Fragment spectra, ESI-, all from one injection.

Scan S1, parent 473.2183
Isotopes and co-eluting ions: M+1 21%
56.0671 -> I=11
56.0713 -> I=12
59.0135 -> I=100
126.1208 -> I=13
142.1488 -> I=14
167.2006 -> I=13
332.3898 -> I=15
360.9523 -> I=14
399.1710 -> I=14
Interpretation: Tentative composition C26H33O8-. Some main peaks are unassigned, so the spectrum may be mixed. It comes off at 843 s. Collision energy 35.

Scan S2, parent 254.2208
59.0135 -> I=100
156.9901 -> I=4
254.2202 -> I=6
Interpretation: Tentative composition C16H29O2-. What was isolated is the M+1 isotope of that ion. Confidence 0.78. The spectrum may be mixed. It comes off at 859 s. Collision energy 35.

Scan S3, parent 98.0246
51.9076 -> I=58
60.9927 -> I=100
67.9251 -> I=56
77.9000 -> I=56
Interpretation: Tentative composition C4H4NO2-. Some main peaks are unassigned, so the spectrum may be mixed. It comes off at 880 s. Collision energy 35.

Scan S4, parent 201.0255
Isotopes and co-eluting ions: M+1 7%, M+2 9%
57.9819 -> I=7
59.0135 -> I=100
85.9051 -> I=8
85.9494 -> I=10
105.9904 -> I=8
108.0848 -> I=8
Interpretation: Formula candidates: C5H13O4S2- 0.09. It comes off at 894 s. Collision energy 35.

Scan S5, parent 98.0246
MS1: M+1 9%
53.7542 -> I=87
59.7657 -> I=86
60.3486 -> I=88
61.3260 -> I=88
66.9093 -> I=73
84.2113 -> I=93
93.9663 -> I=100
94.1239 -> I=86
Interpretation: Tentative composition C4H4NO2-. Some main peaks are unassigned, so the spectrum may be mixed. It comes off at 913 s. Collision energy 35.

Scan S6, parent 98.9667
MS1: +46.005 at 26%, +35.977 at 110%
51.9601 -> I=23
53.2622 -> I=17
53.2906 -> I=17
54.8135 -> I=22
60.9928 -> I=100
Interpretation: Tentative composition CH2ClO3-. What was isolated is the M+2 isotope of that ion. Confidence 0.70. It comes off at 937 s. Collision energy 35.

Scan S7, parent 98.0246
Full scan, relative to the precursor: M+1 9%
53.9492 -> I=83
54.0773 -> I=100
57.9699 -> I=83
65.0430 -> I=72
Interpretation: Tentative composition C4H4NO2-. Some main peaks are unassigned, so the spectrum may be mixed. It comes off at 952 s. Collision energy 35.

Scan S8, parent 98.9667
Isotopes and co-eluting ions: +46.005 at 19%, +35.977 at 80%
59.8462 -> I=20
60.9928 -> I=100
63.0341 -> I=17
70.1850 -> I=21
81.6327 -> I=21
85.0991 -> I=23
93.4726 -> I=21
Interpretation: Tentative composition CH2ClO3-. What was isolated is the M+2 isotope of that ion. It comes off at 1037 s. Collision energy 35.

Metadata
Organism or sample type: Vibrio cholerae
MS platform: Thermo Fusion Orbitrap
Study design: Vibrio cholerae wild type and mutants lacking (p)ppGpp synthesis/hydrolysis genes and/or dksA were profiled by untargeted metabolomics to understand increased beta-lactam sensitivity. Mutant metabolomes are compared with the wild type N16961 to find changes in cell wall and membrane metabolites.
Strain: N16961 background
Method: hilic neg
Material: bacterial cells
Sample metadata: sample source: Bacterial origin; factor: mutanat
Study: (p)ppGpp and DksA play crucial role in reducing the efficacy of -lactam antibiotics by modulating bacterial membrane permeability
